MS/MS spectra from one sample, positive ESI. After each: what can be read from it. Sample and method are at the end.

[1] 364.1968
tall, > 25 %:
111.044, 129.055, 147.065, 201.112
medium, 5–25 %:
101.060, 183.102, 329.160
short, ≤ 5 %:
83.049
Tentatively 6-[4-(5-carboxypentanoyloxy)butoxy]-6-oxohexanoic acid, O=C(O)CCCCC(=O)OCCCCOC(=O)CCCCC(=O)O or a related isomer (C16H26O8, [M+NH4]+). Observed at 6.7 min.
Assigned peaks: 83.049 C5H7O+ | 101.060 C5H9O2+ | 111.044 C6H7O2+ | 147.065 C6H11O4+ | 183.102 C10H15O3+ | 201.112 C10H17O4+ | 329.160 C16H25O7+ (loss of H2O + NH3)
Ranked candidates for C16H26O8 [M+NH4]+: 6-[4-(5-carboxypentanoyloxy)butoxy]-6-oxohexanoic acid, O=C(O)CCCCC(=O)OCCCCOC(=O)CCCCC(=O)O: 0.41 | 6-[3-(5-carboxypentanoyloxy)butoxy]-6-oxohexanoic acid, CC(CCOC(=O)CCCCC(=O)O)OC(=O)CCCCC(=O)O: 0.15 | not listed: 0.44

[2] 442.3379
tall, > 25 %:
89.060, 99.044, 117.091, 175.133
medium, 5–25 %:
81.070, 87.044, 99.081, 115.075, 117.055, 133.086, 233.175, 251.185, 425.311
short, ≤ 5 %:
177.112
Tentatively PPG (7), CC(O)COC(C)COC(C)COC(C)COC(C)COC(C)COC(C)CO or a related isomer (C21H44O8, [M+NH4]+). Observed at 7.1 min.
Assigned peaks: 81.070 C6H9+ | 87.044 C4H7O2+ | 89.060 C4H9O2+ | 99.044 C5H7O2+ | 99.081 C6H11O+ | 115.075 C6H11O2+ | 117.055 C5H9O3+ | 117.091 C6H13O2+ | 133.086 C6H13O3+ | 175.133 C9H19O3+ | 177.112 C8H17O4+ | 233.175 C12H25O4+ | 251.185 C12H27O5+ | 425.311 C21H45O8+ (loss of NH3)

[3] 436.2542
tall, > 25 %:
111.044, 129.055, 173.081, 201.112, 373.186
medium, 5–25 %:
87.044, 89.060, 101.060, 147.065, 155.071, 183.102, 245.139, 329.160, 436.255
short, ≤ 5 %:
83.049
Likely (AA-BD)2 linear, O=C(O)CCCCC(=O)OCCCCOC(=O)CCCCC(=O)OCCCCO or a close isomer (C20H34O9, [M+NH4]+). Observed at 6.7 min.
Assigned peaks: 83.049 C5H7O+ | 87.044 C4H7O2+ | 89.060 C4H9O2+ | 101.060 C5H9O2+ | 111.044 C6H7O2+ | 147.065 C6H11O4+ | 155.071 C8H11O3+ | 173.081 C8H13O4+ | 183.102 C10H15O3+ | 201.112 C10H17O4+ | 245.139 C12H21O5+ | 373.186 C18H29O8+ (loss of C2H9NO) | 436.255 C20H38NO9+ precursor

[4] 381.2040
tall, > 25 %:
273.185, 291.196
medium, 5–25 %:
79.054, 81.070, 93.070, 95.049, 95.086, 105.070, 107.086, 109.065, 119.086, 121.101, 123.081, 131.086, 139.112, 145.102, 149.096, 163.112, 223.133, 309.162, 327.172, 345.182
Ranked ion formulas (unconfirmed): C22H30NaO4+ 0.11. Mass differences fit 3 H2O to 327.172. Small ions: 163.112 C11H15O+, 149.096 C10H13O+, 145.102 C11H13+, 139.112 C9H15O+, 131.086 C10H11+, 123.081 C8H11O+, 121.101 C9H13+, 119.086 C9H11+, 109.065 C7H9O+, 107.086 C8H11+, 105.070 C8H9+, 95.086 C7H11+, 95.049 C6H7O+, 93.070 C7H9+, 81.070 C6H9+, 79.054 C6H7+. Observed at 6.8 min.

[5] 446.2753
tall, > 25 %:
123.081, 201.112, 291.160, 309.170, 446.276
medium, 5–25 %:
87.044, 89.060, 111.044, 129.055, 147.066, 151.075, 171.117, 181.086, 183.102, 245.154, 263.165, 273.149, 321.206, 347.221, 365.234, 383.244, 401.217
Tentative composition C22H40NO8+. A better scan would help confirm this. Observed at 6.5 min.

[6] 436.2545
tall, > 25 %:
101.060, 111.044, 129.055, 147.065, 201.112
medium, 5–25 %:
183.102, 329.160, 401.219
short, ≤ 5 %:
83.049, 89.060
Tentatively (AA-BD)2 linear, O=C(O)CCCCC(=O)OCCCCOC(=O)CCCCC(=O)OCCCCO (C20H34O9, [M+NH4]+). Likely class: Hydroxy acids and derivatives. Observed at 6.9 min.
Assigned peaks: 83.049 C5H7O+ | 89.060 C4H9O2+ | 101.060 C5H9O2+ | 111.044 C6H7O2+ | 147.065 C6H11O4+ | 183.102 C10H15O3+ | 201.112 C10H17O4+ | 401.219 C20H33O8+ (loss of H2O + NH3)
Ranked candidates for C20H34O9 [M+NH4]+: (AA-BD)2 linear, O=C(O)CCCCC(=O)OCCCCOC(=O)CCCCC(=O)OCCCCO: 0.63 | not listed: 0.37

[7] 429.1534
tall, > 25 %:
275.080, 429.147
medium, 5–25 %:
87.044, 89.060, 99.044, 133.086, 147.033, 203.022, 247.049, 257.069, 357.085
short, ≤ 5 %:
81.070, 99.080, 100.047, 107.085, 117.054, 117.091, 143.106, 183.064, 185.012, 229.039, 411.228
Small ions: 133.086 C6H13O3+, 117.091 C6H13O2+, 117.054 C5H9O3+, 99.080 C6H11O+, 99.044 C5H7O2+, 89.060 C4H9O2+, 87.044 C4H7O2+, 81.070 C6H9+. Often a marker: 133.086 (polyethylene glycol unit), 89.060 (polyethylene glycol unit); isomers are possible. Observed at 6.6 min.

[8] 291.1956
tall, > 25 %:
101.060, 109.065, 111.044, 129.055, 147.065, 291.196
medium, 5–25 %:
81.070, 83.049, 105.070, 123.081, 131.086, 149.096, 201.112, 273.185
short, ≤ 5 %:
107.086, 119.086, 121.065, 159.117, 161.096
The ion is C18H27O3+. Observed at 6.4 min.
Assigned peaks: 81.070 C6H9+ | 83.049 C5H7O+ | 101.060 C5H9O2+ | 105.070 C8H9+ | 107.086 C8H11+ | 109.065 C7H9O+ | 111.044 C6H7O2+ | 119.086 C9H11+ | 121.065 C8H9O+ | 123.081 C8H11O+ | 131.086 C10H11+ | 149.096 C10H13O+ | 159.117 C12H15+ | 161.096 C11H13O+ | 273.185 C18H25O2+ (loss of H2O) | 291.196 C18H27O3+ precursor

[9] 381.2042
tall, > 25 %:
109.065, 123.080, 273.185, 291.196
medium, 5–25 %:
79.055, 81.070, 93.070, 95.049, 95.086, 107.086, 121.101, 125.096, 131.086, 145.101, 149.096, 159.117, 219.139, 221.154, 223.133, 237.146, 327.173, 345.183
Tentative composition C22H30NaO4+. This ion alone may not settle the call. Observed at 7.2 min.
Assigned peaks: 79.055 C6H7+ | 81.070 C6H9+ | 93.070 C7H9+ | 95.049 C6H7O+ | 95.086 C7H11+ | 107.086 C8H11+ | 109.065 C7H9O+ | 121.101 C9H13+ | 123.080 C8H11O+ | 125.096 C8H13O+ | 131.086 C10H11+ | 145.101 C11H13+ | 149.096 C10H13O+ | 159.117 C12H15+ | 219.139 C14H19O2+ | 221.154 C14H21O2+ | 223.133 C13H19O3+ | 237.146 C12H22NaO3+ | 273.185 C18H25O2+ | 291.196 C18H27O3+ (loss of C4H3NaO)

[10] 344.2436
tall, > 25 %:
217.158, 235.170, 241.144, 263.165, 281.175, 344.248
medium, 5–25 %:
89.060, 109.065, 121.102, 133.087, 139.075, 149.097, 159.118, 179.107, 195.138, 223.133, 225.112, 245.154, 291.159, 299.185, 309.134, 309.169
C18H34NO5+; most likely C18H30O5 as [M+NH4]+. No structure assigned. Observed at 6.4 min.
Assigned peaks: 109.065 C7H9O+ | 121.102 C9H13+ | 139.075 C8H11O2+ | 149.097 C10H13O+ | 179.107 C11H15O2+ | 195.138 C12H19O2+ | 217.158 C15H21O+ | 235.170 C15H23O2+ | 241.144 C13H21O4+ | 245.154 C16H21O2+ (loss of C2H13NO3) | 263.165 C16H23O3+ (loss of C2H11NO2) | 281.175 C16H25O4+ (loss of C2H9NO) | 299.185 C16H27O5+ (loss of C2H7N)

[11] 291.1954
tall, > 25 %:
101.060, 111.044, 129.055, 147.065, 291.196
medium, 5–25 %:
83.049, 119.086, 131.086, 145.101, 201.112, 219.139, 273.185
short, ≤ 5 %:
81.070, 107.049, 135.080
The ion is C18H27O3+. Observed at 6.8 min.
Assigned peaks: 81.070 C6H9+ | 83.049 C5H7O+ | 101.060 C5H9O2+ | 107.049 C7H7O+ | 111.044 C6H7O2+ | 119.086 C9H11+ | 131.086 C10H11+ | 135.080 C9H11O+ | 145.101 C11H13+ | 219.139 C14H19O2+ (loss of C4H8O) | 273.185 C18H25O2+ (loss of H2O) | 291.196 C18H27O3+ precursor

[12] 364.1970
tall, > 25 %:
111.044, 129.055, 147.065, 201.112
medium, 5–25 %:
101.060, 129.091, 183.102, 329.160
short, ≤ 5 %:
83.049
Tentatively 6-[4-(5-carboxypentanoyloxy)butoxy]-6-oxohexanoic acid, O=C(O)CCCCC(=O)OCCCCOC(=O)CCCCC(=O)O or a related isomer (C16H26O8, [M+NH4]+). Observed at 7.2 min.
Assigned peaks: 83.049 C5H7O+ | 101.060 C5H9O2+ | 111.044 C6H7O2+ | 129.091 C7H13O2+ | 147.065 C6H11O4+ | 183.102 C10H15O3+ | 201.112 C10H17O4+ | 329.160 C16H25O7+ (loss of H2O + NH3)
Ranked candidates for C16H26O8 [M+NH4]+: 6-[4-(5-carboxypentanoyloxy)butoxy]-6-oxohexanoic acid, O=C(O)CCCCC(=O)OCCCCOC(=O)CCCCC(=O)O: 0.41 | 6-[3-(5-carboxypentanoyloxy)butoxy]-6-oxohexanoic acid, CC(CCOC(=O)CCCCC(=O)O)OC(=O)CCCCC(=O)O: 0.15 | not listed: 0.44

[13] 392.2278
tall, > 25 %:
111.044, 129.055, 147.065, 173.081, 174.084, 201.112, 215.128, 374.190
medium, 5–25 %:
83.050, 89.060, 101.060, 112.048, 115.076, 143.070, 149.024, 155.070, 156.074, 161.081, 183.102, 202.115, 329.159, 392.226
C18H34NO8+; most likely C18H30O8 as [M+NH4]+. No structure assigned. Observed at 6.7 min.
Assigned peaks: 83.050 C5H7O+ | 89.060 C4H9O2+ | 101.060 C5H9O2+ | 111.044 C6H7O2+ | 115.076 C6H11O2+ | 143.070 C7H11O3+ | 147.065 C6H11O4+ | 149.024 C8H5O3+ | 155.070 C8H11O3+ | 161.081 C7H13O4+ | 173.081 C8H13O4+ | 183.102 C10H15O3+ | 201.112 C10H17O4+ | 215.128 C11H19O4+ | 329.159 C16H25O7+ (loss of C2H9NO) | 392.226 C18H34NO8+ precursor

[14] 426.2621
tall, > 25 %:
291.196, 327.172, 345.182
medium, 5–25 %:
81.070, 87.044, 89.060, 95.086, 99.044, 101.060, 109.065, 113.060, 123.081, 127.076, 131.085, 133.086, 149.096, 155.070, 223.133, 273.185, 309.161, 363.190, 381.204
Ranked ion formulas (unconfirmed): C19H41NO7P+ 0.71. If right, neutral C19H40NO7P, [M+H]+. If C19H41NO7P+: fragments: 381.204 C17H34O7P+, 345.182 C17H30O5P+, 327.172 C17H28O4P+, 309.161 C17H26O3P+, 291.196 C18H27O3+, 273.185 C18H25O2+, 223.133 C13H19O3+, 155.070 C8H11O3+, 149.096 C10H13O+, 133.086 C6H13O3+, 131.085 C10H11+, 127.076 C7H11O2+, 123.081 C8H11O+, 113.060 C6H9O2+, 109.065 C7H9O+, 101.060 C5H9O2+, 99.044 C5H7O2+, 95.086 C7H11+, 89.060 C4H9O2+, 87.044 C4H7O2+, 81.070 C6H9+. Mass differences fit C2H7N to 381.204. Observed at 7.3 min.

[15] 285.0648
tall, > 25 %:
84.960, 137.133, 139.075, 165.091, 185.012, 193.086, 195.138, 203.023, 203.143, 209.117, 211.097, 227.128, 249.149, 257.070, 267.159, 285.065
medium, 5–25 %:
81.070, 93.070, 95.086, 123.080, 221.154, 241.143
Mass differences fit CO to 257.070. Small ions: 123.080 C8H11O+, 95.086 C7H11+, 93.070 C7H9+, 81.070 C6H9+. Observed at 6.3 min.

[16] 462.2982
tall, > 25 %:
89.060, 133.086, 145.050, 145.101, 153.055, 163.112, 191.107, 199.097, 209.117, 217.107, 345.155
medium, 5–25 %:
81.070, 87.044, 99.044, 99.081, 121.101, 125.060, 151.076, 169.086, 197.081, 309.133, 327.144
Ranked ion formulas (unconfirmed): C23H45NO6P+ 0.66. If right, neutral C23H44NO6P, [M+H]+. If C23H45NO6P+: peaks explained: 209.117 C12H17O3+, 191.107 C12H15O2+, 169.086 C9H13O3+, 163.112 C11H15O+, 153.055 C8H9O3+, 151.076 C9H11O2+, 145.101 C11H13+, 125.060 C7H9O2+, 121.101 C9H13+, 99.081 C6H11O+, 99.044 C5H7O2+, 87.044 C4H7O2+, 81.070 C6H9+. Observed at 7.3 min.

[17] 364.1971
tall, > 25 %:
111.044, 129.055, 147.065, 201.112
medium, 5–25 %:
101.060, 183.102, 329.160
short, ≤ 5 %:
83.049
Tentatively 6-[4-(5-carboxypentanoyloxy)butoxy]-6-oxohexanoic acid, O=C(O)CCCCC(=O)OCCCCOC(=O)CCCCC(=O)O or a related isomer (C16H26O8, [M+NH4]+). Observed at 7.1 min.
Assigned peaks: 83.049 C5H7O+ | 101.060 C5H9O2+ | 111.044 C6H7O2+ | 147.065 C6H11O4+ | 183.102 C10H15O3+ | 201.112 C10H17O4+ | 329.160 C16H25O7+ (loss of H2O + NH3)
Ranked candidates for C16H26O8 [M+NH4]+: 6-[4-(5-carboxypentanoyloxy)butoxy]-6-oxohexanoic acid, O=C(O)CCCCC(=O)OCCCCOC(=O)CCCCC(=O)O: 0.41 | 6-[3-(5-carboxypentanoyloxy)butoxy]-6-oxohexanoic acid, CC(CCOC(=O)CCCCC(=O)O)OC(=O)CCCCC(=O)O: 0.15 | not listed: 0.44

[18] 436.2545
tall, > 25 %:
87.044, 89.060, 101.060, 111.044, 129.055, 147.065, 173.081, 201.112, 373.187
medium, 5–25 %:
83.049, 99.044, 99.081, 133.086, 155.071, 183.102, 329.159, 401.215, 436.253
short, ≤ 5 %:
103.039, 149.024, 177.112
Likely (AA-BD)2 linear, O=C(O)CCCCC(=O)OCCCCOC(=O)CCCCC(=O)OCCCCO or a close isomer (C20H34O9, [M+NH4]+). Observed at 6.8 min.
Assigned peaks: 83.049 C5H7O+ | 87.044 C4H7O2+ | 89.060 C4H9O2+ | 99.044 C5H7O2+ | 99.081 C6H11O+ | 101.060 C5H9O2+ | 103.039 C4H7O3+ | 111.044 C6H7O2+ | 133.086 C6H13O3+ | 147.065 C6H11O4+ | 149.024 C8H5O3+ | 155.071 C8H11O3+ | 173.081 C8H13O4+ | 177.112 C8H17O4+ | 183.102 C10H15O3+ | 201.112 C10H17O4+ | 373.187 C18H29O8+ (loss of C2H9NO) | 436.253 C20H38NO9+ precursor

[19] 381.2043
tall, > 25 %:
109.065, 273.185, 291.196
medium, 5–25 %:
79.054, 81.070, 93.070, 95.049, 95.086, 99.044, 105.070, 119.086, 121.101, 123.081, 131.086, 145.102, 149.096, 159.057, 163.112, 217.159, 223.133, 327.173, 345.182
Tentative composition C19H34KO5+. This ion alone may not settle the call. Observed at 6.5 min.
Assigned peaks: 79.054 C6H7+ | 81.070 C6H9+ | 93.070 C7H9+ | 95.049 C6H7O+ | 95.086 C7H11+ | 99.044 C5H7O2+ | 105.070 C8H9+ | 109.065 C7H9O+ | 119.086 C9H11+ | 121.101 C9H13+ | 123.081 C8H11O+ | 131.086 C10H11+ | 145.102 C11H13+ | 149.096 C10H13O+ | 159.057 C9H12K+ | 163.112 C11H15O+ | 223.133 C13H19O3+ | 273.185 C18H25O2+ | 291.196 C18H27O3+ (loss of CH7KO2) | 327.173 C19H28KO2+ (loss of 3 H2O) | 345.182 C19H30KO3+ (loss of 2 H2O)

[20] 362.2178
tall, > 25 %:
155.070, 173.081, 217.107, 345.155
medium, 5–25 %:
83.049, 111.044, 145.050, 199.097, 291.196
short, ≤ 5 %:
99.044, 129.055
Tentative composition C17H32NO7+. A better scan would help confirm this. Observed at 6.5 min.
Assigned peaks: 83.049 C5H7O+ | 99.044 C5H7O2+ | 111.044 C6H7O2+ | 145.050 C6H9O4+ | 155.070 C8H11O3+ | 173.081 C8H13O4+ | 199.097 C10H15O4+ | 217.107 C10H17O5+

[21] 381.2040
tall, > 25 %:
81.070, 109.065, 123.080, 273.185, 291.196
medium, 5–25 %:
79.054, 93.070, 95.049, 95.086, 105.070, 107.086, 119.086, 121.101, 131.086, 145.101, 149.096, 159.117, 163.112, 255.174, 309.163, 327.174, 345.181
Tentative composition C22H30NaO4+. This ion alone may not settle the call. Observed at 7.0 min.
Assigned peaks: 79.054 C6H7+ | 81.070 C6H9+ | 93.070 C7H9+ | 95.049 C6H7O+ | 95.086 C7H11+ | 105.070 C8H9+ | 107.086 C8H11+ | 109.065 C7H9O+ | 119.086 C9H11+ | 121.101 C9H13+ | 123.080 C8H11O+ | 131.086 C10H11+ | 145.101 C11H13+ | 149.096 C10H13O+ | 159.117 C12H15+ | 163.112 C11H15O+ | 255.174 C18H23O+ | 273.185 C18H25O2+ | 291.196 C18H27O3+ (loss of C4H3NaO)

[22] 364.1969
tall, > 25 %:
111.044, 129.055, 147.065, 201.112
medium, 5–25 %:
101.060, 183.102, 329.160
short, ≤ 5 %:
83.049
Tentatively 6-[4-(5-carboxypentanoyloxy)butoxy]-6-oxohexanoic acid, O=C(O)CCCCC(=O)OCCCCOC(=O)CCCCC(=O)O or a related isomer (C16H26O8, [M+NH4]+). Observed at 7.0 min.
Assigned peaks: 83.049 C5H7O+ | 101.060 C5H9O2+ | 111.044 C6H7O2+ | 147.065 C6H11O4+ | 183.102 C10H15O3+ | 201.112 C10H17O4+ | 329.160 C16H25O7+ (loss of H2O + NH3)
Ranked candidates for C16H26O8 [M+NH4]+: 6-[4-(5-carboxypentanoyloxy)butoxy]-6-oxohexanoic acid, O=C(O)CCCCC(=O)OCCCCOC(=O)CCCCC(=O)O: 0.41 | 6-[3-(5-carboxypentanoyloxy)butoxy]-6-oxohexanoic acid, CC(CCOC(=O)CCCCC(=O)O)OC(=O)CCCCC(=O)O: 0.15 | not listed: 0.44

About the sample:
Source given for the study: environmental samples
Instrument: Q Exactive
Study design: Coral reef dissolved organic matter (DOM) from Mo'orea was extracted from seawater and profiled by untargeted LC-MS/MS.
Method: Q Exactive LC-MS/MS, PPL extract
Setting: coral reef, Mo'orea
Material: seawater DOM (PPL extract)
Data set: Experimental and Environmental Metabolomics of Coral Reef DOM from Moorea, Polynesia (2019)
